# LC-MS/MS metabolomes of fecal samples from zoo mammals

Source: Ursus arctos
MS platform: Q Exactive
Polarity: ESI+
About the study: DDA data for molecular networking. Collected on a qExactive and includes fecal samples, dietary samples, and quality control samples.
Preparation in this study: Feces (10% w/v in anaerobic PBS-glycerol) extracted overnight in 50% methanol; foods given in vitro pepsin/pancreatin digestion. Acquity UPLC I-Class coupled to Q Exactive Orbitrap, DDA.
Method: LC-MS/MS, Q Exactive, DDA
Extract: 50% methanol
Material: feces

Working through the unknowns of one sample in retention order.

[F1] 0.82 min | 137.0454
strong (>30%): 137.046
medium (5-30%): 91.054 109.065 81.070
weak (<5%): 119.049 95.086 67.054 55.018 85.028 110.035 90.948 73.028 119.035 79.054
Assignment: Ion formula C5H5N4O+; adduct and structure open.

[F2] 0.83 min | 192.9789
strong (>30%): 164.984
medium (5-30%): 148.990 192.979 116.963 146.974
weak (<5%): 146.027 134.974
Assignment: Likely inorganic or metal-containing ion. Confidence 0.80.

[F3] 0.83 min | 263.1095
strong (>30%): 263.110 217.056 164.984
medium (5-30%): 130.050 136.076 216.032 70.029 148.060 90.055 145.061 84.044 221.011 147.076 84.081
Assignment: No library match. Formula: undetermined. By mass alone: 147.076 C5H11N2O3+, 145.061 C5H9N2O3+, 136.076 C8H10NO+, 90.055 C3H8NO2+, 84.081 C5H10N+, 84.044 C4H6NO+. Commonly read as 136.076 (tyrosine immonium), 84.081 (lysine or pipecolate immonium), 84.044 (glutamate or glutamine fragment), though other structures fit.

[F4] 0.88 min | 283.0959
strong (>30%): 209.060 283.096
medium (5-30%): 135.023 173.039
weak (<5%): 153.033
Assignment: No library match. Candidate ion formulas, none certain: C17H15O4+ (89% of fragment height).

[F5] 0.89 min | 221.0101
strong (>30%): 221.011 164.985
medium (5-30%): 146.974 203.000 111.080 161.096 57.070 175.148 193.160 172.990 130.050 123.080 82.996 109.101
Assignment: Reads as iron adduct ion (FeC6H13O5+). Confidence 0.71.

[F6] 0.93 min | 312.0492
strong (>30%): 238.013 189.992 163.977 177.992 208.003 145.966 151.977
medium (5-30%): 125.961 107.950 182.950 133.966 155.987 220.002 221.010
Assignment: Reads as iron adduct ion (FeC9H20O8+). Confidence 0.84.

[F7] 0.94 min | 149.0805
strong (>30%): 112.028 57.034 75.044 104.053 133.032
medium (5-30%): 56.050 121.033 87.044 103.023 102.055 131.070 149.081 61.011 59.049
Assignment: Ion formula C6H13O4+; adduct and structure open. Some main peaks are unassigned, so the spectrum may be mixed.

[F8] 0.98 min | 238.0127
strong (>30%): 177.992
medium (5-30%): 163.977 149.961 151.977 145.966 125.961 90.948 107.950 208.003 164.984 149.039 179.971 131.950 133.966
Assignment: Likely inorganic or metal-containing ion. Confidence 0.80.

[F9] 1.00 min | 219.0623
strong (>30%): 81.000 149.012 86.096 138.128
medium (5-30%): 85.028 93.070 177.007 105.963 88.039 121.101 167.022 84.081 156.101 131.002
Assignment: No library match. Formula: undetermined. By mass alone: 93.070 C7H9+, 88.039 C3H6NO2+, 86.096 C5H12N+, 85.028 C4H5O2+, 84.081 C5H10N+. Commonly read as 86.096 (leucine or isoleucine immonium), 84.081 (lysine or pipecolate immonium), though other structures fit.

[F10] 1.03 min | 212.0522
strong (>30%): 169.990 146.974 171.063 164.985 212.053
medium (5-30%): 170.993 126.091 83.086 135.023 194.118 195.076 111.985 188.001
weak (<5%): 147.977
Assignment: Ion formula C7H11NNaO5+; adduct and structure open. This ion alone may not settle the call. Some main peaks are unassigned, so the spectrum may be mixed.

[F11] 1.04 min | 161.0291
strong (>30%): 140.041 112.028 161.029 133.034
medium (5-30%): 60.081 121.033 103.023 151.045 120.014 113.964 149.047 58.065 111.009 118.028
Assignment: Reads as magnesium adduct ion (MgC5H8NO2Na+). Confidence 0.67.

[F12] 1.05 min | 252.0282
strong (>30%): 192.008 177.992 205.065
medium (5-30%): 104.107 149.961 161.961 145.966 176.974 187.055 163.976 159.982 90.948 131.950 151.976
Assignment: Reads as iron adduct ion (FeC7H16O6+). Confidence 0.90.

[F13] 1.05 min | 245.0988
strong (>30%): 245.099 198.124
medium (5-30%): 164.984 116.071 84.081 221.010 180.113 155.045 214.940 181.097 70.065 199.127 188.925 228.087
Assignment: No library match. Formula: undetermined.

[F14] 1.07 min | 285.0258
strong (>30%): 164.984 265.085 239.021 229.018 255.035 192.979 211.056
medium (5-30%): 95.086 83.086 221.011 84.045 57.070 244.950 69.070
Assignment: Reads as iron adduct ion (FeC7H17O8+). This scan alone may not settle the call. Confidence 0.74.

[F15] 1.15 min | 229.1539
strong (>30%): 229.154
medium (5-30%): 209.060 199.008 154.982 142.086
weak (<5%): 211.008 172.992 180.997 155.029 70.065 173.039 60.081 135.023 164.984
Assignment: Ion formula C11H21N2O3+; adduct and structure open. This scan alone may not settle the call.

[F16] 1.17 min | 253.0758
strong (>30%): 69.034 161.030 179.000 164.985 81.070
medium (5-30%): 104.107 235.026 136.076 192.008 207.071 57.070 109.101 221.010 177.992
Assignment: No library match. Formula: undetermined. Neutral losses: CH2O2 to 207.071. By mass alone: 136.076 C8H10NO+, 109.101 C8H13+, 81.070 C6H9+, 69.034 C4H5O+, 57.070 C4H9+. Commonly read as 136.076 (tyrosine immonium), though other structures fit.

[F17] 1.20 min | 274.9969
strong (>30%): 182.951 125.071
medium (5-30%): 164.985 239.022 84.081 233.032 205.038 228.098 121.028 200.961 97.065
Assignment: Likely inorganic or metal-containing ion. Confidence 0.80.

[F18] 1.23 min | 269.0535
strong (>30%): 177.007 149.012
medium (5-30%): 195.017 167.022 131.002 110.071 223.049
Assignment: Likely metal adduct ion. Confidence 0.77.

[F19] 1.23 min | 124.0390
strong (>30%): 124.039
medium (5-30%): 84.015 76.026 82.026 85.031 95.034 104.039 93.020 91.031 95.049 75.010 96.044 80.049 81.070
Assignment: C6H6NO2+; most likely C6H5NO2 as [M+H]+. No structure assigned.

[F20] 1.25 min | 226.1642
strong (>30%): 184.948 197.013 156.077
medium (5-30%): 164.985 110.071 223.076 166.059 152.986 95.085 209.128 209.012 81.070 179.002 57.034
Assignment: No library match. Formula: undetermined. By mass alone: 95.085 C7H11+, 81.070 C6H9+.

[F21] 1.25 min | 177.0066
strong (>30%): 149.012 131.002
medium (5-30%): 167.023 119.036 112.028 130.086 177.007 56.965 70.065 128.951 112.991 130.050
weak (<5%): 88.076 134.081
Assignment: Likely metal adduct ion. Confidence 0.84.

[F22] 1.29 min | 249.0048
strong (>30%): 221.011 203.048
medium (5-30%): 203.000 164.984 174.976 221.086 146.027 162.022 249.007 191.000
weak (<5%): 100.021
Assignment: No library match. Formula: undetermined. Neutral losses: CO to 221.011, CH2O2 to 203.000.

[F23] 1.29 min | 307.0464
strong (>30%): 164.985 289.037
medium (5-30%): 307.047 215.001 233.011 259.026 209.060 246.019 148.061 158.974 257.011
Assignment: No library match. Candidate ion formulas, none certain: C13H12N2O5P+ (90% of fragment height); C14H12ClN2O4+ (90% of fragment height). If right, neutral C13H11N2O5P, [M+H]+. If C13H12N2O5P+: assigned ions: 289.037 C13H10N2O4P+, 259.026 C12H8N2O3P+, 233.011 C10H6N2O3P+. Neutral losses: H2O to 289.037.

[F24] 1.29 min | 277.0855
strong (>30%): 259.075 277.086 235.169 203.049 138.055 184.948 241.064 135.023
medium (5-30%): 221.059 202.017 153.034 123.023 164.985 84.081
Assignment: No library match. Formula: undetermined. Neutral losses: H2O to 259.075, 2 H2O to 241.064. By mass alone: 138.055 C7H8NO2+, 84.081 C5H10N+.

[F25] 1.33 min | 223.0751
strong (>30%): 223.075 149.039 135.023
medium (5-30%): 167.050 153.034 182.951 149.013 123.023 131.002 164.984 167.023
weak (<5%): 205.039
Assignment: Ion formula probably C10H16NaO2S+. This ion alone may not settle the call. Confidence 0.75.
Peak formulas, by exact mass: 123.023 C5H8NaS+ (C5H8O2 lost); 135.023 C6H8NaS+ (C4H8O2 lost); 149.039 C7H10NaS+ (C3H6O2 lost); 153.034 C6H10NaOS+ (C4H6O lost); 167.050 C7H12NaOS+ (C3H4O lost); 223.075 precursor

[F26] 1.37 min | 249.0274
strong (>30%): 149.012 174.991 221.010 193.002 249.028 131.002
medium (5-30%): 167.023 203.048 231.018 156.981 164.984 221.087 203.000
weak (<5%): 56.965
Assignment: Likely metal adduct ion. Confidence 0.68.

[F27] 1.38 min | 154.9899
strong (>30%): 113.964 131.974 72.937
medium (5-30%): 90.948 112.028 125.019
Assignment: Likely inorganic or metal-containing ion. Confidence 0.80.

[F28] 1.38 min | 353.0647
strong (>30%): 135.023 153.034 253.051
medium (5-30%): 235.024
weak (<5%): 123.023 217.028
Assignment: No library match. Candidate ion formulas, none certain: C14H18NaO7S+ (94% of fragment height).

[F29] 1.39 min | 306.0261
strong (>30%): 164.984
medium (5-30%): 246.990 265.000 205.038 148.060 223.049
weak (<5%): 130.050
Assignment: Reads as iron adduct ion (FeC10H15N2O4Na+). Confidence 0.63.
